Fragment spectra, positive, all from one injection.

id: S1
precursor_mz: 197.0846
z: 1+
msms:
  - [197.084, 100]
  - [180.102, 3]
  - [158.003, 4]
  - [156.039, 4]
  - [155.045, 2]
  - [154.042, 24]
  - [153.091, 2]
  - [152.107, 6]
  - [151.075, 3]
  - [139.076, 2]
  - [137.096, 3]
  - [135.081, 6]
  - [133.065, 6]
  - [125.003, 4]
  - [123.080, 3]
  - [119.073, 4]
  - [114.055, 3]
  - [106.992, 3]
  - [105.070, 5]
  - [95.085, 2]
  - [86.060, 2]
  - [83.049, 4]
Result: Best ion formula, uncertain: C10H14ClN2+. This scan alone may not settle the call. RT 2.6 min.

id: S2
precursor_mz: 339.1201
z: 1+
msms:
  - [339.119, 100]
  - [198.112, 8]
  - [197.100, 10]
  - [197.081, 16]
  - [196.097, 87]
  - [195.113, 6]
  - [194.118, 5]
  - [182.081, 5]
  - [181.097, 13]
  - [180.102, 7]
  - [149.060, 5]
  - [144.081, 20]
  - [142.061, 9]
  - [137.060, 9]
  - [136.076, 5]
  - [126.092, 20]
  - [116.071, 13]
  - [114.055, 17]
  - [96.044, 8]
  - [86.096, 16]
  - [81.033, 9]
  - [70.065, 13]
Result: Low-mass fragments fit 144.081 C10H10N+, 142.061 C5H8N3O2+, 136.076 C8H10NO+, 126.092 C7H12NO+, 116.071 C5H10NO2+, 114.055 C5H8NO2+, 96.044 C5H6NO+, 86.096 C5H12N+, 81.033 C5H5O+, 70.065 C4H8N+. RT 2.6 min.

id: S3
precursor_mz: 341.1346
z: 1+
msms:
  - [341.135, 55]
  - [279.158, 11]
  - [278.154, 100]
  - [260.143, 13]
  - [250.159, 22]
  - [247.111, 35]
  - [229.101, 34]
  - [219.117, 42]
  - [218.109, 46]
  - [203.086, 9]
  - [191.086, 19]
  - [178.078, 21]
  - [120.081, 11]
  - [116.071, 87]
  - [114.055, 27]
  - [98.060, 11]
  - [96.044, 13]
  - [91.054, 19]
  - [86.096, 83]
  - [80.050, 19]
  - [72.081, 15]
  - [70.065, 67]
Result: Low-mass fragments fit 120.081 C8H10N+, 116.071 C5H10NO2+, 114.055 C5H8NO2+, 98.060 C5H8NO+, 96.044 C5H6NO+, 91.054 C7H7+, 86.096 C5H12N+, 80.050 C5H6N+, 72.081 C4H10N+, 70.065 C4H8N+. RT 2.7 min.

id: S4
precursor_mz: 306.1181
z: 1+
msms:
  - [288.123, 23]
  - [229.086, 50]
  - [201.091, 14]
  - [191.082, 100]
  - [190.071, 26, "C7H12NO5+"]
  - [182.081, 10, "C9H12NO3+"]
  - [164.070, 20, "C9H10NO2+"]
  - [151.075, 13, "C9H11O2+"]
  - [145.050, 100, "C6H9O4+"]
  - [144.066, 61, "C6H10NO3+"]
  - [137.060, 23, "C8H9O2+"]
  - [126.091, 11, "C7H12NO+"]
  - [119.049, 13, "C8H7O+"]
  - [117.055, 54, "C5H9O3+"]
  - [116.034, 18, "C4H6NO3+"]
  - [99.044, 10, "C5H7O2+"]
  - [89.023, 24, "C3H5O3+"]
  - [81.034, 22, "C5H5O+"]
  - [72.045, 17, "C3H6NO+"]
  - [71.049, 15, "C4H7O+"]
  - [69.034, 11, "C4H5O+"]
  - [61.029, 49, "C2H5O2+"]
Result: Best ion formula, uncertain: C12H20NO8+. RT 2.7 min.

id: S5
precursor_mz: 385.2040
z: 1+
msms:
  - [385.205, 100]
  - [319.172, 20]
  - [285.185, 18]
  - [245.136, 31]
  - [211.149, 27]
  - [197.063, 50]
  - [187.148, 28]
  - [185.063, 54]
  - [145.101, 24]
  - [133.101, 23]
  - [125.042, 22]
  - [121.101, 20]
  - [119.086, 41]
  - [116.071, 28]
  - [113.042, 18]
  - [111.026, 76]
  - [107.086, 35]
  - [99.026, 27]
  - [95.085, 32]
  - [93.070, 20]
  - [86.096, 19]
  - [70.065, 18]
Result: Low-mass fragments fit 145.101 C11H13+, 133.101 C10H13+, 121.101 C9H13+, 119.086 C9H11+, 116.071 C5H10NO2+, 107.086 C8H11+, 95.085 C7H11+, 93.070 C7H9+, 86.096 C5H12N+, 70.065 C4H8N+. RT 2.7 min.

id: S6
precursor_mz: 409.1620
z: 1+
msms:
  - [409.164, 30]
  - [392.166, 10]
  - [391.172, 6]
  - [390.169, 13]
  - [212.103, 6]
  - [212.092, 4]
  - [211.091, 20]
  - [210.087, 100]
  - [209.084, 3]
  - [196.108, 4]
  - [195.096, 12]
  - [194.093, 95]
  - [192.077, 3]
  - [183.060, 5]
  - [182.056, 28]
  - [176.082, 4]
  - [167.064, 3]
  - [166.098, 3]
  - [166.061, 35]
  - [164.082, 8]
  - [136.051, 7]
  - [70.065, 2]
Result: Unknown. RT 2.8 min.

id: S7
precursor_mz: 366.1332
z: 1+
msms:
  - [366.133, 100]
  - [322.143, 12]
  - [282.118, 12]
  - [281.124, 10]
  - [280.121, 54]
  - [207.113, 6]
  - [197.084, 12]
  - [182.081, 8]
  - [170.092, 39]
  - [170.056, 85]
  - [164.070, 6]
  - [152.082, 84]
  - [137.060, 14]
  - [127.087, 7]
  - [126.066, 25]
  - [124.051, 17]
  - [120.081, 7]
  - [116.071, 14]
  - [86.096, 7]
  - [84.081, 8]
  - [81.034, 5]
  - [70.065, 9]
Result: Mass differences fit CO2 to 322.143. Low-mass fragments fit 170.092 C7H12N3O2+, 170.056 C6H8N3O3+, 152.082 C7H10N3O+, 137.060 C8H9O2+, 127.087 C6H11N2O+, 126.066 C5H8N3O+, 124.051 C5H6N3O+, 120.081 C8H10N+, 116.071 C5H10NO2+, 86.096 C5H12N+, 84.081 C5H10N+, 81.034 C5H5O+, 70.065 C4H8N+. Formula candidates: C13H24N3O7S+ (92% of fragment height). RT 2.8 min.

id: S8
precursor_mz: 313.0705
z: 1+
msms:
  - [313.070, 100, "C17H13O6+ precursor"]
  - [277.144, 10]
  - [271.060, 11, "C15H11O5+"]
  - [259.133, 9]
  - [244.068, 14]
  - [243.065, 90, "C14H11O4+"]
  - [241.122, 12]
  - [225.055, 22, "C14H9O3+"]
  - [215.070, 5, "C13H11O3+"]
  - [197.060, 10, "C13H9O2+"]
  - [175.075, 5]
  - [173.060, 6, "C11H9O2+"]
  - [163.075, 15]
  - [163.039, 8, "C9H7O3+"]
  - [161.096, 6]
  - [161.059, 5, "C10H9O2+"]
  - [149.060, 48, "C9H9O2+"]
  - [137.024, 53, "C7H5O3+"]
  - [133.086, 8]
  - [131.050, 7, "C9H7O+"]
  - [123.044, 43, "C7H7O2+"]
  - [89.060, 14]
Result: Ion C17H13O6+, likely [M+H]+ of C17H12O6; structure open. RT 2.8 min.

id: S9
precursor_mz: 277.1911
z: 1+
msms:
  - [277.191, 100, "C16H25N2O2+ precursor"]
  - [260.128, 2]
  - [259.144, 6]
  - [259.096, 3]
  - [243.066, 2]
  - [241.122, 2]
  - [233.165, 2, "C14H21N2O+"]
  - [233.081, 2]
  - [232.097, 2]
  - [217.086, 2]
  - [176.082, 3]
  - [175.075, 2, "C11H11O2+"]
  - [166.086, 8, "C9H12NO2+"]
  - [163.075, 3, "C10H11O2+"]
  - [149.060, 10, "C9H9O2+"]
  - [149.023, 2]
  - [136.076, 5, "C8H10NO+"]
  - [124.076, 11, "C7H10NO+"]
  - [123.044, 3, "C7H7O2+"]
  - [120.081, 12, "C8H10N+"]
  - [115.075, 2, "C6H11O2+"]
  - [86.060, 2, "C4H8NO+"]
Result: Best ion formula, uncertain: C16H25N2O2+. This scan alone may not settle the call. RT 2.8 min.

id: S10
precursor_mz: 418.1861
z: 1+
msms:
  - [418.186, 100, "C22H28NO7+ precursor"]
  - [390.155, 7, "C20H24NO7+"]
  - [282.133, 9, "C14H20NO5+"]
  - [265.126, 6]
  - [264.123, 34, "C14H18NO4+"]
  - [254.102, 8, "C12H16NO5+"]
  - [238.144, 12, "C13H20NO3+"]
  - [237.095, 12]
  - [236.092, 88, "C12H14NO4+"]
  - [211.116, 3]
  - [210.113, 29, "C11H16NO3+"]
  - [192.102, 4, "C11H14NO2+"]
  - [192.066, 2]
  - [166.086, 4, "C9H12NO2+"]
  - [138.063, 2]
  - [137.060, 27, "C8H9O2+"]
  - [119.049, 4, "C8H7O+"]
  - [97.028, 3]
  - [91.054, 6, "C7H7+"]
Result: Best ion formula, uncertain: C22H28NO7+. RT 2.8 min.

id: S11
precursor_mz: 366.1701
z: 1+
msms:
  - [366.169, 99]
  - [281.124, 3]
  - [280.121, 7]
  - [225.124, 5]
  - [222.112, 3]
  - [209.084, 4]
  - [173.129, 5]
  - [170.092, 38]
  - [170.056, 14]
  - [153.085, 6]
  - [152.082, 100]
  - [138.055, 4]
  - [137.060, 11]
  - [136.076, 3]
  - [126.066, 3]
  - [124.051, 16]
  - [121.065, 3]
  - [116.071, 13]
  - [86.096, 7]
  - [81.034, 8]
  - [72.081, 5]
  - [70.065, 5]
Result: Low-mass fragments fit 173.129 C8H17N2O2+, 170.092 C7H12N3O2+, 152.082 C7H10N3O+, 137.060 C8H9O2+, 124.051 C5H6N3O+, 116.071 C5H10NO2+, 86.096 C5H12N+, 81.034 C5H5O+. RT 2.8 min.

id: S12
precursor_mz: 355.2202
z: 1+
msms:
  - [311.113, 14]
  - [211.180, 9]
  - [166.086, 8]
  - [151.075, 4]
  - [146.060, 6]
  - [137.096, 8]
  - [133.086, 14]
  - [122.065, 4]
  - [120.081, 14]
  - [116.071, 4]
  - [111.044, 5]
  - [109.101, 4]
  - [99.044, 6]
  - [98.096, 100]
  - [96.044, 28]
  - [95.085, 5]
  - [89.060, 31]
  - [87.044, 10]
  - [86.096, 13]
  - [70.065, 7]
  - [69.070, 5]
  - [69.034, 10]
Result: Low-mass fragments fit 137.096 C9H13O+, 133.086 C6H13O3+, 120.081 C8H10N+, 111.044 C6H7O2+, 99.044 C5H7O2+, 98.096 C6H12N+, 96.044 C5H6NO+, 95.085 C7H11+, 89.060 C4H9O2+, 87.044 C4H7O2+, 86.096 C5H12N+, 70.065 C4H8N+, 69.070 C5H9+, 69.034 C4H5O+. RT 2.9 min.

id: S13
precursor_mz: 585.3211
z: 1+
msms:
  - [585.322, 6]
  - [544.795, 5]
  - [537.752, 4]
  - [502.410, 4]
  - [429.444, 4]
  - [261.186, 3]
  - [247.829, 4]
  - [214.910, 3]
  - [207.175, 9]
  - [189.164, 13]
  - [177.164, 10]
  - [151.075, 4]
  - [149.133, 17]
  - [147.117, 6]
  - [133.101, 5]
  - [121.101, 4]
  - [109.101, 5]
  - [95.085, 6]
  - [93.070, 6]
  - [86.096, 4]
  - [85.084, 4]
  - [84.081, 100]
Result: Low-mass fragments fit 149.133 C11H17+, 147.117 C11H15+, 109.101 C8H13+, 95.085 C7H11+, 93.070 C7H9+, 84.081 C5H10N+. RT 2.9 min.

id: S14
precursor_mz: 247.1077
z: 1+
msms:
  - [230.128, 15]
  - [230.081, 11, "C13H12NO3+"]
  - [228.159, 13]
  - [210.157, 26]
  - [205.097, 20, "C11H13N2O2+"]
  - [202.106, 15]
  - [202.087, 25, "C12H12NO2+"]
  - [201.103, 73, "C12H13N2O+"]
  - [195.138, 12]
  - [189.074, 13]
  - [188.071, 100, "C11H10NO2+"]
  - [187.087, 38, "C11H11N2O+"]
  - [170.060, 12, "C11H8NO+"]
  - [164.152, 49]
  - [160.095, 11]
  - [159.092, 95, "C10H11N2+"]
  - [146.060, 22, "C9H8NO+"]
  - [130.065, 26, "C9H8N+"]
  - [124.087, 73]
  - [109.065, 13, "C7H9O+"]
  - [108.089, 12]
  - [107.086, 12, "C8H11+"]
Result: Tentatively N-Acetyltryptophan, CC(=O)NC(Cc1c[nH]c2ccccc12)C(=O)O (C13H14N2O3, [M+H]+). Likely class: Carboxylic acids and derivatives. RT 2.9 min.
Candidates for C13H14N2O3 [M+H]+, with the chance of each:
- N-Acetyltryptophan, CC(=O)NC(Cc1c[nH]c2ccccc12)C(=O)O 0.52
- none of these 0.48

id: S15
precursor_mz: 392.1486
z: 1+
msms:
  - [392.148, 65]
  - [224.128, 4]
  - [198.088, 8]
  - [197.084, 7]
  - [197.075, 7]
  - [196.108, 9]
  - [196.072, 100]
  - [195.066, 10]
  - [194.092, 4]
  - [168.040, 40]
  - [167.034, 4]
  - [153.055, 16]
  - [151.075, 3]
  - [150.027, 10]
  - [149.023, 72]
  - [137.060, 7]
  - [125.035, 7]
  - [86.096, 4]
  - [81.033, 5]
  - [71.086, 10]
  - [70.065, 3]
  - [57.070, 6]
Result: Formula candidates: C15H26N3O7S+ (95% of fragment height). Top candidate: [M+H]+ of C15H25N3O7S. If C15H26N3O7S+: main product ions: 198.088 C8H12N3O3+, 197.084 C7H17O4S+, 196.108 C9H14N3O2+, 196.072 C8H10N3O3+, 195.066 C10H11O4+, 194.092 C9H12N3O2+, 168.040 C6H6N3O3+, 167.034 C8H7O4+, 153.055 C8H9O3+, 149.023 C8H5O3+, 137.060 C8H9O2+, 125.035 C5H5N2O2+, 86.096 C5H12N+, 81.033 C5H5O+, 71.086 C5H11+, 57.070 C4H9+. RT 3.0 min.

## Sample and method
Organism or sample type: Homo sapiens
Acquired on: Q Exactive
Sample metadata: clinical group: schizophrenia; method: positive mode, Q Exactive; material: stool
Dataset: Schizophrenia and aging study
Keywords: Metabolomics, Stool, LC/MS
Accession: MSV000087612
